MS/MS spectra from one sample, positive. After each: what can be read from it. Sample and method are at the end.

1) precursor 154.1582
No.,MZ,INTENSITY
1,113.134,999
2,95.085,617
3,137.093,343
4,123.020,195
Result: Best ion formula, uncertain: C10H20N+. This scan alone may not settle the call. Eluted at 289 s.

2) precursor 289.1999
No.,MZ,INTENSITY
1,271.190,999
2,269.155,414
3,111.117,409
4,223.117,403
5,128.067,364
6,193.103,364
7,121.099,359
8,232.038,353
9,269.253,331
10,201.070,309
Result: Precursor loses H2O to 271.190. Low-mass fragments fit 111.117 C8H15+. Eluted at 288 s.

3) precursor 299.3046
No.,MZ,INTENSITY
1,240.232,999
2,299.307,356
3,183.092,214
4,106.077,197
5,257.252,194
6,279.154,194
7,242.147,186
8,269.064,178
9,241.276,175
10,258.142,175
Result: Best ion formula, uncertain: C18H39N2O+. Some main peaks are unassigned, so the spectrum may be mixed. Eluted at 290 s.

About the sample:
Organism or sample type: Homo sapiens
Instrument: maXis
Clinical group: healthy
Material: skin swab, thumb
Extract: ethanol-water (1:1)
Method: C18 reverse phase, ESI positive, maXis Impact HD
Title: Forensic study, swabs of hands and objects, 80 volunteers.
